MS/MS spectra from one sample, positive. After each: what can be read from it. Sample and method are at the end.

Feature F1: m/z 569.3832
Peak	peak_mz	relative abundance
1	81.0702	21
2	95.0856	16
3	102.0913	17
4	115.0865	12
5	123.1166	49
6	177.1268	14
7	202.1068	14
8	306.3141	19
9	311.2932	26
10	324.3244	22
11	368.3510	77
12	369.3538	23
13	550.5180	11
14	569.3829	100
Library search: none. No formula scored well. By mass alone: 115.0865 C5H11N2O+, 95.0856 C7H11+, 81.0702 C6H9+. RT 451 s.

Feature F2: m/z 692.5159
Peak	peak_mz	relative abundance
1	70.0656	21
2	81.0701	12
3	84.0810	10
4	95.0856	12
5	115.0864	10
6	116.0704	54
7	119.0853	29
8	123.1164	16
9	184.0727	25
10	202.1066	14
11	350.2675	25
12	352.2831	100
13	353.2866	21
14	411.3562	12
Likely the lipid PC 29:0 (C37H74NO8P, [M+H]+). This scan alone may not settle the call. RT 453 s.
Fragment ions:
70.0656 C4H8N+
81.0701 C6H9+
84.0810 C5H10N+
95.0856 C7H11+
116.0704 C5H10NO2+
119.0853 C9H11+
184.0727 C5H15NO4P+
202.1066 C9H16NO4+
350.2675 C21H36NO3+
352.2831 C21H38NO3+

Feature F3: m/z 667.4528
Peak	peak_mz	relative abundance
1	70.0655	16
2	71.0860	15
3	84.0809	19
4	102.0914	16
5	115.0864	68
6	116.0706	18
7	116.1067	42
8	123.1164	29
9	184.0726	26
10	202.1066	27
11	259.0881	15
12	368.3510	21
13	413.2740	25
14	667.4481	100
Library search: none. No formula scored well. By mass alone: 116.0706 C5H10NO2+, 115.0864 C5H11N2O+, 102.0914 C5H12NO+, 84.0809 C5H10N+, 71.0860 C5H11+, 70.0655 C4H8N+. RT 454 s.

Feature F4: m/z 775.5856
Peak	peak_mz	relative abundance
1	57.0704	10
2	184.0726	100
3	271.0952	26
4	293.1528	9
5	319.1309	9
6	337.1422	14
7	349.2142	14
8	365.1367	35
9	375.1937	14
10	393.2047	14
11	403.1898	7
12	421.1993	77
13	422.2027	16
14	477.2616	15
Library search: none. No formula scored well. By mass alone: 57.0704 C4H9+. RT 455 s.

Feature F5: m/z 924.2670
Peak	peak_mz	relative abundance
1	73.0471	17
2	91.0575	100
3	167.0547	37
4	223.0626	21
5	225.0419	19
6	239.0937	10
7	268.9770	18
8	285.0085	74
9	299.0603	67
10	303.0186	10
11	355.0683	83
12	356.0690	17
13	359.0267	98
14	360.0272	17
Likely siloxane background ion. RT 455 s.

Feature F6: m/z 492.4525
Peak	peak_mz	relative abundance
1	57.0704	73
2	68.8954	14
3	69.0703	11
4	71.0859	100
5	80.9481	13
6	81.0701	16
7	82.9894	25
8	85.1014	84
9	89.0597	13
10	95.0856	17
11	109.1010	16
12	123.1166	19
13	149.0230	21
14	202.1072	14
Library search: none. Candidate ion formulas, none certain: C35H58N+ (67% of fragment height). By mass alone: 109.1010 C8H13+, 95.0856 C7H11+, 89.0597 C4H9O2+, 85.1014 C6H13+, 81.0701 C6H9+, 71.0859 C5H11+, 69.0703 C5H9+, 57.0704 C4H9+. RT 455 s.

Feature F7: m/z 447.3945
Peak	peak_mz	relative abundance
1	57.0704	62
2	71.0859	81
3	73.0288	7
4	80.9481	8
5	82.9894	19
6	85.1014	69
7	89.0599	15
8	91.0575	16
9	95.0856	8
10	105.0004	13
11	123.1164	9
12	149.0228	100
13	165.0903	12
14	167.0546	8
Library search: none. No formula scored well. By mass alone: 95.0856 C7H11+, 89.0599 C4H9O2+, 85.1014 C6H13+, 73.0288 C3H5O2+, 71.0859 C5H11+, 57.0704 C4H9+. RT 455 s.

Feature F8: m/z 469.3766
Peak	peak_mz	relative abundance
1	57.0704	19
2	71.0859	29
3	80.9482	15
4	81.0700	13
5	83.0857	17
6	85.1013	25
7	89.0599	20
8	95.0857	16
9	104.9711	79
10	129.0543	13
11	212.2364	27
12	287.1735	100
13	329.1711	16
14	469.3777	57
C26H55NaO3P+; most likely C26H55O3P as [M+Na]+. No structure assigned. This scan alone may not settle the call. RT 456 s.
Fragment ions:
57.0704 C4H9+
71.0859 C5H11+
81.0700 C6H9+
83.0857 C6H11+
85.1013 C6H13+
95.0857 C7H11+
104.9711 H3NaO3P+
287.1735 C13H29NaO3P+ (loss of C13H26)
469.3777 C26H55NaO3P+ (precursor)
Ranked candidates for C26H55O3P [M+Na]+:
ditridecyl hydrogen phosphite, CCCCCCCCCCCCCOP(O)OCCCCCCCCCCCCC 24%
bis(11-methyldodecyl) hydrogen phosphite, CC(C)CCCCCCCCCCOP(O)OCCCCCCCCCCC(C)C 8%
not listed 68%

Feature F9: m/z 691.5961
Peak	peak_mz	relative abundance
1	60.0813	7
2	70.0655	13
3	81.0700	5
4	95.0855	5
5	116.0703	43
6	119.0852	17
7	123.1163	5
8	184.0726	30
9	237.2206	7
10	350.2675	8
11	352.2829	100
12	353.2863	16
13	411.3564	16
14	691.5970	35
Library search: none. No formula scored well. By mass alone: 119.0852 C9H11+, 116.0703 C5H10NO2+, 95.0855 C7H11+, 70.0655 C4H8N+, 60.0813 C3H10N+. RT 457 s.

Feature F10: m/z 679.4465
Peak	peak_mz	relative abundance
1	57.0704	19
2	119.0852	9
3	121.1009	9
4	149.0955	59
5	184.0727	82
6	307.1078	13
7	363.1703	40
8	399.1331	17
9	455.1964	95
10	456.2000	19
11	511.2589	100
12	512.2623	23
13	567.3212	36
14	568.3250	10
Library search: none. No formula scored well. By mass alone: 119.0852 C9H11+, 57.0704 C4H9+. RT 459 s.

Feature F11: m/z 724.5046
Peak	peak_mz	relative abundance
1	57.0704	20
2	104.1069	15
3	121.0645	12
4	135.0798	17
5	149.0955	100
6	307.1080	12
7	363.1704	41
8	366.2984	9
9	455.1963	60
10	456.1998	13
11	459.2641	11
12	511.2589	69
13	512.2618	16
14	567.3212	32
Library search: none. No formula scored well. By mass alone: 104.1069 C5H14NO+, 57.0704 C4H9+. RT 459 s.

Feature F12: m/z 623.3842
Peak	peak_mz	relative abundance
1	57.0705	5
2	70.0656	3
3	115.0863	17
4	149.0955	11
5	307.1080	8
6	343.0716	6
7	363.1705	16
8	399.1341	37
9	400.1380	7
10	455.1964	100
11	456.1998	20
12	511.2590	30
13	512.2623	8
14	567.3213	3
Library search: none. No formula scored well. By mass alone: 115.0863 C5H11N2O+, 57.0705 C4H9+. RT 460 s.

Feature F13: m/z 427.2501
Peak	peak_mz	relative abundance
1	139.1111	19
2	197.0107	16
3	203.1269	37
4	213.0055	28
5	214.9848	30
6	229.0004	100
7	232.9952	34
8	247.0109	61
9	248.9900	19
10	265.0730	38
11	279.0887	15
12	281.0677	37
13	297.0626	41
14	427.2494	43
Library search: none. No formula scored well. RT 460 s.

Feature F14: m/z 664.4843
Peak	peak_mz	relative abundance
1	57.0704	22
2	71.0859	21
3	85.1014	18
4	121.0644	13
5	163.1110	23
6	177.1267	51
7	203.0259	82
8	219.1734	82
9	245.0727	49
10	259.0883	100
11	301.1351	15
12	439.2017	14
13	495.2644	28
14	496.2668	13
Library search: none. No formula scored well. By mass alone: 85.1014 C6H13+, 71.0859 C5H11+, 57.0704 C4H9+. RT 460 s.

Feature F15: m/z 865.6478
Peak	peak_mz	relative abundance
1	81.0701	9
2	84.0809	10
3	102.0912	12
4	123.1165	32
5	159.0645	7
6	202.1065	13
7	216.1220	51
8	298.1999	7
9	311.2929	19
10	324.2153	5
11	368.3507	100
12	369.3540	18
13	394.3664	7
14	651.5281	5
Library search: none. No formula scored well. By mass alone: 84.0809 C5H10N+, 81.0701 C6H9+. RT 460 s.

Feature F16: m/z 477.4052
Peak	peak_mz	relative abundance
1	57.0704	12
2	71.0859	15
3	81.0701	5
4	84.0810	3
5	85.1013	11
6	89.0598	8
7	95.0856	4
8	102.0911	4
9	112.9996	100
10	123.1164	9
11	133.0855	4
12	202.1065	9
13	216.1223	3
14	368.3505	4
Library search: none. Candidate ion formulas, none certain: C32H54NaO+ (61% of fragment height). By mass alone: 89.0598 C4H9O2+, 85.1013 C6H13+, 71.0859 C5H11+, 57.0704 C4H9+. RT 461 s.

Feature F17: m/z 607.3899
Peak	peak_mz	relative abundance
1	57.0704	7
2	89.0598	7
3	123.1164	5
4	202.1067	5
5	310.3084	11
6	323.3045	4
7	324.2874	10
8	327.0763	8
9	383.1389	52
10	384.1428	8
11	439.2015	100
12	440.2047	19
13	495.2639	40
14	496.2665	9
C38H56O4P+; most likely C38H55O4P as [M+H]+. No structure assigned. Class: Organic phosphoric acids and derivatives. RT 461 s.
Fragment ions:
57.0704 C4H9+
327.0763 C18H16O4P+
383.1389 C22H24O4P+
439.2015 C26H32O4P+ (loss of C12H24)
495.2639 C30H40O4P+ (loss of C8H16)
Ranked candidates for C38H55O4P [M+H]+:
CC(C)(C)c1ccc(OP(=O)(Oc2ccc(C(C)(C)C)cc2C(C)(C)C)Oc2ccc(C(C)(C)C)cc2C(C)(C)C)cc1 (in silico) 20%
not listed 80%

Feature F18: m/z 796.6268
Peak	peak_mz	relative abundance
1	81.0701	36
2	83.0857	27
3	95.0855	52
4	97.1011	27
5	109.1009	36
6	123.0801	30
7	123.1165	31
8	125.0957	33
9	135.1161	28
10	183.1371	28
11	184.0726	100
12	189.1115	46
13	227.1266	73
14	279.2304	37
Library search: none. No formula scored well. By mass alone: 135.1161 C10H15+, 109.1009 C8H13+, 97.1011 C7H13+, 95.0855 C7H11+, 83.0857 C6H11+, 81.0701 C6H9+. RT 463 s.

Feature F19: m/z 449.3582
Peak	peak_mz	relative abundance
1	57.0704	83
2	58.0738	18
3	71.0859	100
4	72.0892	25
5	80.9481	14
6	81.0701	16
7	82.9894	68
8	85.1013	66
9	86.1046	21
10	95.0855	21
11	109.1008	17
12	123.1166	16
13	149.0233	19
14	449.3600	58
Best ion formula, uncertain: C26H50NaO4+. RT 463 s.
Fragment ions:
57.0704 C4H9+
71.0859 C5H11+
81.0701 C6H9+
85.1013 C6H13+
95.0855 C7H11+
109.1008 C8H13+
449.3600 C26H50NaO4+ (precursor)
Ranked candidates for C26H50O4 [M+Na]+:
Dioctyl sebacate, CCCCCCCCOC(=O)CCCCCCCCC(=O)OCCCCCCCC 13%
bis (2ethylhexyl) sebacate, CCCCC(CC)COC(=O)CCCCCCCCC(=O)OCC(CC)CCCC 9%
bis(6-methylheptyl) decanedioate, CC(C)CCCCCOC(=O)CCCCCCCCC(=O)OCCCCCC(C)C 7%
bis(2-methylpropyl) octadecanedioate, CC(C)COC(=O)CCCCCCCCCCCCCCCCC(=O)OCC(C)C 3%
not listed 68%

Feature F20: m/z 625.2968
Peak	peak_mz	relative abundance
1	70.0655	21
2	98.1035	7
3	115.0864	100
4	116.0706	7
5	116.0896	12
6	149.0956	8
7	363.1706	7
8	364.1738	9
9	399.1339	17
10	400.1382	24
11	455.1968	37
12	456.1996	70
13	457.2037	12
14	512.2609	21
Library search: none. No formula scored well. By mass alone: 116.0706 C5H10NO2+, 115.0864 C5H11N2O+, 70.0655 C4H8N+. RT 463 s.

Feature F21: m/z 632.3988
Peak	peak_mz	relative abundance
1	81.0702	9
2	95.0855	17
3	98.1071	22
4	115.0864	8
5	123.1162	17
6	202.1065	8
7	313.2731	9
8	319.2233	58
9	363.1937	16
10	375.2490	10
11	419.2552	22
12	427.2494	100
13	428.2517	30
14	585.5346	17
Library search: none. No formula scored well. By mass alone: 115.0864 C5H11N2O+, 95.0855 C7H11+, 81.0702 C6H9+. RT 463 s.

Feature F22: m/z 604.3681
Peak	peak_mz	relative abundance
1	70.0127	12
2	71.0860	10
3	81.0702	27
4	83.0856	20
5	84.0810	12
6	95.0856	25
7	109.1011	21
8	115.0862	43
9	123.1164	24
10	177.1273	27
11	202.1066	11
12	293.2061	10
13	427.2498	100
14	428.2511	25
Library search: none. No formula scored well. By mass alone: 115.0862 C5H11N2O+, 109.1011 C8H13+, 95.0856 C7H11+, 84.0810 C5H10N+, 83.0856 C6H11+, 81.0702 C6H9+, 71.0860 C5H11+. RT 463 s.

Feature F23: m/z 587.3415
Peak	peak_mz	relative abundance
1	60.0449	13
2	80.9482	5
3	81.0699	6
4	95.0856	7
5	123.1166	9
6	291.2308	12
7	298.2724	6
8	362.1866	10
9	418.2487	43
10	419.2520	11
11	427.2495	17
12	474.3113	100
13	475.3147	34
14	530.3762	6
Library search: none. No formula scored well. By mass alone: 95.0856 C7H11+, 81.0699 C6H9+, 60.0449 C2H6NO+. RT 464 s.

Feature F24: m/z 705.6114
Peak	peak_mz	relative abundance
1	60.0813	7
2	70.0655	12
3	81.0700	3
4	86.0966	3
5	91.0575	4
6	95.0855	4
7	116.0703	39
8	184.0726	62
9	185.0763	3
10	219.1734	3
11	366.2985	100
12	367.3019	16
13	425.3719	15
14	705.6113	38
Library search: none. No formula scored well. By mass alone: 116.0703 C5H10NO2+, 70.0655 C4H8N+, 60.0813 C3H10N+. RT 465 s.

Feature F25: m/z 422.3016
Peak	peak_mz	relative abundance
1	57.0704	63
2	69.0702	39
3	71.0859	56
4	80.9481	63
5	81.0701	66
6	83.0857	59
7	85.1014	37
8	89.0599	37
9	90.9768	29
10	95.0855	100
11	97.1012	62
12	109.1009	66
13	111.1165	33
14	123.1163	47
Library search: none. Candidate ion formulas, none certain: C21H45NO5P+ (79% of fragment height). By mass alone: 111.1165 C8H15+, 109.1009 C8H13+, 97.1012 C7H13+, 95.0855 C7H11+, 89.0599 C4H9O2+, 85.1014 C6H13+, 83.0857 C6H11+, 81.0701 C6H9+, 71.0859 C5H11+, 69.0702 C5H9+, 57.0704 C4H9+. RT 465 s.

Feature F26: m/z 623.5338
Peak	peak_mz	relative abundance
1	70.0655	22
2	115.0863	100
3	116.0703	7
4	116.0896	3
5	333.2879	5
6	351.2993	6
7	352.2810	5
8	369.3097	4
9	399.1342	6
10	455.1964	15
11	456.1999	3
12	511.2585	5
C37H71N2O5+; most likely C37H70N2O5 as [M+H]+. No structure assigned. Class: Carboxylic acids and derivatives. RT 466 s.
Fragment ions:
70.0655 C4H8N+
115.0863 C5H11N2O+
116.0703 C5H10NO2+
351.2993 C21H39N2O2+
369.3097 C21H41N2O3+
Ranked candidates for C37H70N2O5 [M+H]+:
CCCCCCC=CCCCCCCCC(=O)OC(CCCCCCCC)CCCCCCC(=O)NC(CCCN)C(=O)O 18%
CCCCCCC=CCCCCCCCC(=O)OC(CCCCCCCCCCCCC)CC(=O)NC(CCCN)C(=O)O (in silico) 6%
not listed 76%

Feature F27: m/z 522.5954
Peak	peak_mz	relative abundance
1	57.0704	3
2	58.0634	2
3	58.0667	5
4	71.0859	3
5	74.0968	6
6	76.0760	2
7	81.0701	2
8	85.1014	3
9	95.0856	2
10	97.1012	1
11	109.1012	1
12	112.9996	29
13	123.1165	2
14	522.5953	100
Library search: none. No formula scored well. By mass alone: 95.0856 C7H11+, 85.1014 C6H13+, 81.0701 C6H9+, 76.0760 C3H10NO+, 74.0968 C4H12N+, 71.0859 C5H11+, 57.0704 C4H9+. RT 466 s.

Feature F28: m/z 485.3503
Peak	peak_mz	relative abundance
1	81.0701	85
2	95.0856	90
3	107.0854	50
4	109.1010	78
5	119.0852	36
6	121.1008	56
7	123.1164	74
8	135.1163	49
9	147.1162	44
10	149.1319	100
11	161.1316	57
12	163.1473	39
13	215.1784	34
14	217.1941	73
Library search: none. Candidate ion formulas, none certain: C33H45N2O+ (92% of fragment height). By mass alone: 163.1473 C12H19+, 161.1316 C12H17+, 149.1319 C11H17+, 147.1162 C11H15+, 135.1163 C10H15+, 119.0852 C9H11+, 109.1010 C8H13+, 107.0854 C8H11+, 95.0856 C7H11+, 81.0701 C6H9+. RT 466 s.

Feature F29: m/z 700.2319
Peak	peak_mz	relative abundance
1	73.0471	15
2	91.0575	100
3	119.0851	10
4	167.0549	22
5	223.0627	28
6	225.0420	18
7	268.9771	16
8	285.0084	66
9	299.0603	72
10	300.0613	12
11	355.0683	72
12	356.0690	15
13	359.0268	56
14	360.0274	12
Likely siloxane background ion. RT 467 s.

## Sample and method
Sample origin: Mus musculus
Acquired on: Q Exactive Plus
Study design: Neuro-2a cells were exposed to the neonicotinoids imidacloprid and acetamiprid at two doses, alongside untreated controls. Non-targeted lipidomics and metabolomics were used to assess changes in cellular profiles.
Run details: strain: Neuro-2a; treatment: imidacloprid; material: cells
Study: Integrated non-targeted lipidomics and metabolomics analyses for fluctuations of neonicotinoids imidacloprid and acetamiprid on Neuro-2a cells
